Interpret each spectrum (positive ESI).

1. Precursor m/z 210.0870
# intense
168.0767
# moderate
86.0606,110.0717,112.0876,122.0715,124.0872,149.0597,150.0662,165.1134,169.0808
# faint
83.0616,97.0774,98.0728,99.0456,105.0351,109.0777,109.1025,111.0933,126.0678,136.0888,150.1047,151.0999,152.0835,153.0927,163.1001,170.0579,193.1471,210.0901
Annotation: Ion formula probably C9H12N3O3+. Confidence 0.85. Eluted at 6.7 min.
Assigned peaks: m/z 168.0767 C7H10N3O2+ loss of C2H2O | m/z 150.0662 C7H8N3O+ loss of C2H4O2 | m/z 124.0872 C6H10N3+ loss of C3H2O3 | m/z 122.0715 C6H8N3+ loss of C3H4O3 | m/z 112.0876 C5H10N3+ loss of C4H2O3 | m/z 110.0717 C5H8N3+ loss of C4H4O3 | m/z 86.0606 C4H8NO+ loss of C5H4N2O2

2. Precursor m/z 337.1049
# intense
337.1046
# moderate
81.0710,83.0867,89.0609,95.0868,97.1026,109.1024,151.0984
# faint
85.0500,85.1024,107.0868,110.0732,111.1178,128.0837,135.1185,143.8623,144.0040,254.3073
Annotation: Ion formula probably C18H18NaO5+. This scan alone may not settle the call. Eluted at 6.7 min.

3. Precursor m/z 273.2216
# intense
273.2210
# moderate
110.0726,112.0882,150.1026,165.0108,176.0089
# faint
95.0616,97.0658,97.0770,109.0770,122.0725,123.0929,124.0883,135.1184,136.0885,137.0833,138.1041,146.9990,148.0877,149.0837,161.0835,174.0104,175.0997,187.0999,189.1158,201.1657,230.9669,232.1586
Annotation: Ion formula probably C19H29O+. This scan alone may not settle the call. Eluted at 6.7 min.

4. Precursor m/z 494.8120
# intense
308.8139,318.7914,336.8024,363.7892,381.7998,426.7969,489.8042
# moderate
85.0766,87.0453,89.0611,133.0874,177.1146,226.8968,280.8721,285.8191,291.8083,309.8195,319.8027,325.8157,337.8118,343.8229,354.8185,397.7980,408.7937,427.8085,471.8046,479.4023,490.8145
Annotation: Likely inorganic or metal-containing ion. Confidence 0.80. Eluted at 6.8 min.

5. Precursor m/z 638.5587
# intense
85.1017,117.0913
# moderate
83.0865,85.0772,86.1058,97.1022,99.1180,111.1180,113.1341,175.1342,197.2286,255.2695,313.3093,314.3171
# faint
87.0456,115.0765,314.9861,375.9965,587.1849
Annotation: By mass alone: 117.0913 C6H13O2+, 85.1017 C6H13+. Eluted at 6.8 min.

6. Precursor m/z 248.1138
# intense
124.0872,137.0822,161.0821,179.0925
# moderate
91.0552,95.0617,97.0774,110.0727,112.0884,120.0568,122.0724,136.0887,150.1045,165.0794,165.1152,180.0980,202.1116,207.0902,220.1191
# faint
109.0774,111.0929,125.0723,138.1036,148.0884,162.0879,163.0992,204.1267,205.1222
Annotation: Ion formula probably C11H14N5O2+. Confidence 0.61. Eluted at 6.8 min.
Assigned peaks: m/z 220.1191 C10H14N5O+ loss of CO | m/z 179.0925 C8H11N4O+ loss of C3H3NO | m/z 165.0794 C9H11NO2+• | m/z 161.0821 C8H9N4+ loss of C3H5NO2 | m/z 137.0822 C6H9N4+ loss of C5H5NO2 | m/z 124.0872 C6H10N3+ loss of C5H4N2O2 | m/z 91.0552 C7H7+ loss of C4H7N5O2

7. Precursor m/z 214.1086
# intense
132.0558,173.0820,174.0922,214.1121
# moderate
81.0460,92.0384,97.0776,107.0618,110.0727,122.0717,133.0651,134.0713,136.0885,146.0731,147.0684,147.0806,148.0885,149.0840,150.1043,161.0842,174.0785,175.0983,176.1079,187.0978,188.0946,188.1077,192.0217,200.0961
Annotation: Ion formula probably C11H12N5+. This spectrum alone may not be enough to confirm it. Eluted at 6.9 min.

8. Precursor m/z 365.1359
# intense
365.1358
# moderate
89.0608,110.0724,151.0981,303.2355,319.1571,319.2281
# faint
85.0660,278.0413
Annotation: Ion formula C20H22NaO5+; adduct and structure open. This ion alone may not settle the call. Eluted at 6.9 min.

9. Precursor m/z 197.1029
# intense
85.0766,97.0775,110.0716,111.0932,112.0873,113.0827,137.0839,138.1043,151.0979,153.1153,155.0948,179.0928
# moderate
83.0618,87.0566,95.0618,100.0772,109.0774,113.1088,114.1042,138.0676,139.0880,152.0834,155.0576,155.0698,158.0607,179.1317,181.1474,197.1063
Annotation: C8H13N4O2+; most likely C8H12N4O2 as [M+H]+. No structure assigned. Eluted at 6.9 min.

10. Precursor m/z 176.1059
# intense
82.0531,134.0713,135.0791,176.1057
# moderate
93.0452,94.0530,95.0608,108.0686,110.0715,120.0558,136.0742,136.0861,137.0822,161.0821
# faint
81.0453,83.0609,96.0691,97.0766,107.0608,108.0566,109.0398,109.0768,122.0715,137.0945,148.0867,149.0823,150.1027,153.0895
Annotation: By mass alone: 161.0821 C8H9N4+, 137.0822 C6H9N4+, 134.0713 C7H8N3+, 120.0558 C6H6N3+, 110.0715 C5H8N3+. Eluted at 7.0 min.

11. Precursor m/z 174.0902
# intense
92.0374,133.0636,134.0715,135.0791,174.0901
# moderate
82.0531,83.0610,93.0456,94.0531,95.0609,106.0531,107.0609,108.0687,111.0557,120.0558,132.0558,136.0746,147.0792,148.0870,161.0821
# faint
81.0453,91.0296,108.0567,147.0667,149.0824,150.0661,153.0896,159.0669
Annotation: By mass alone: 161.0821 C8H9N4+, 134.0715 C7H8N3+, 132.0558 C7H6N3+, 120.0558 C6H6N3+, 107.0609 C6H7N2+. Eluted at 7.0 min.

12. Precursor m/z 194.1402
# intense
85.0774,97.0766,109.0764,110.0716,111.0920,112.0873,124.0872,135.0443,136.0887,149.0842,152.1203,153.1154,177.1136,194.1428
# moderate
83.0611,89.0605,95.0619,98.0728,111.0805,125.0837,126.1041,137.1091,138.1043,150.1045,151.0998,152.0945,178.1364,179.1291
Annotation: Losses from the precursor: NH3 to 177.1136, C3H6 to 152.0945. By mass alone: 124.0872 C6H10N3+, 112.0873 C5H10N3+, 111.0920 C6H11N2+, 110.0716 C5H8N3+, 109.0764 C6H9N2+, 97.0766 C5H9N2+. Often a marker: 110.0716 (histidine immonium); isomers are possible. Eluted at 7.0 min.

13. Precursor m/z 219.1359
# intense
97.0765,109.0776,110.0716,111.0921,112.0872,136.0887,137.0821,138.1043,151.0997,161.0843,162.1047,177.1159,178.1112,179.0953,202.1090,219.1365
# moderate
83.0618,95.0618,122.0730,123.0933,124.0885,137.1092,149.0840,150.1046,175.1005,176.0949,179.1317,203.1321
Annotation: Ion formula probably C10H15N6+. This ion alone may not settle the call. Some main peaks are unassigned, so the spectrum may be mixed. Eluted at 7.0 min.

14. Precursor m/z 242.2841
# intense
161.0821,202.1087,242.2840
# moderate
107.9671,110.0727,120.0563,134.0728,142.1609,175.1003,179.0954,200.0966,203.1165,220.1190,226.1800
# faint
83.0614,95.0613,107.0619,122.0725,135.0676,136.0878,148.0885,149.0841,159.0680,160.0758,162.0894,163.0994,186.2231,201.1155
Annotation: Ion formula probably C16H36N+. Some main peaks are unassigned, so the spectrum may be mixed. Eluted at 7.0 min.

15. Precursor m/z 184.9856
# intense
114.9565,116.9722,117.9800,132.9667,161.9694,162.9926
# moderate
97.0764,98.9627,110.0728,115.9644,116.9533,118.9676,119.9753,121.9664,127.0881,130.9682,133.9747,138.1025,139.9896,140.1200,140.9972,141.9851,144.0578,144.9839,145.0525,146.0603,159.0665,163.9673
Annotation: Likely inorganic or metal-containing ion. Confidence 0.80. Eluted at 7.1 min.

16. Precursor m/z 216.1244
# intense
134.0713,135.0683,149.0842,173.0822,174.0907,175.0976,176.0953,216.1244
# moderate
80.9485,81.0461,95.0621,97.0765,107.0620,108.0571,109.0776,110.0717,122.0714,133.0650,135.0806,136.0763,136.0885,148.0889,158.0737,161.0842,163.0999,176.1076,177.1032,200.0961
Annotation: Ion formula C11H14N5+; adduct and structure open. This scan alone may not settle the call. Eluted at 7.1 min.

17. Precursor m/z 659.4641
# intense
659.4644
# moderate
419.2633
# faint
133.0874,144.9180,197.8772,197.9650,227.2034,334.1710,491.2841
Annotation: Ion formula probably C36H68O8P+. Eluted at 7.1 min.

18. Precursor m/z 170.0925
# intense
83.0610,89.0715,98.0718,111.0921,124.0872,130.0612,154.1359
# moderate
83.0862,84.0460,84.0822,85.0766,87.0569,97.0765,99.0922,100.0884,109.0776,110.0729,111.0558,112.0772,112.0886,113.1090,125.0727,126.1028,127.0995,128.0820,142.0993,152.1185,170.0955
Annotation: C7H12N3O2+; most likely C7H11N3O2 as [M+H]+. No structure assigned. Confidence 0.82. Eluted at 7.1 min.
Assigned peaks: m/z 130.0612 C4H8N3O2+ loss of C3H4 | m/z 128.0820 C5H10N3O+ loss of C2H2O | m/z 126.1028 C6H12N3+ loss of CO2 | m/z 124.0872 C6H10N3+ loss of CH2O2 | m/z 111.0921 C6H11N2+ loss of CHNO2 | m/z 111.0558 C5H7N2O+ loss of C2H5NO | m/z 99.0922 C5H11N2+ loss of C2HNO2 | m/z 98.0718 C4H8N3+ loss of C3H4O2 | m/z 97.0765 C5H9N2+ loss of C2H3NO2 | m/z 89.0715 C3H9N2O+ loss of C4H3NO | m/z 85.0766 C4H9N2+ loss of C3H3NO2 | m/z 83.0862 C6H11+ loss of CHN3O2 | m/z 83.0610 C4H7N2+ loss of C3H5NO2

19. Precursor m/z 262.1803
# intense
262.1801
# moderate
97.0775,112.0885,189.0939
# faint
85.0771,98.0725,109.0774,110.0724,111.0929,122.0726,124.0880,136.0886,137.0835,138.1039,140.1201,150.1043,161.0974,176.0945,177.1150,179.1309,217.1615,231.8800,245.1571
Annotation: Ion formula probably C16H24NO2+. Confidence 0.77. Eluted at 7.2 min.
Assigned peaks: m/z 262.1801 precursor | m/z 179.1309 C11H17NO+• | m/z 150.1043 C10H14O+• | m/z 137.0835 C8H11NO+• | m/z 136.0886 C9H12O+• | m/z 122.0726 C8H10O+•

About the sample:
Listed for the study as a whole: Homo sapiens, environmental samples
MS platform: Orbitrap (Q-Exactive)
Preparation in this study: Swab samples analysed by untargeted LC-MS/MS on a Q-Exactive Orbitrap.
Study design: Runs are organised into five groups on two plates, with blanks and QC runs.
Material: swab
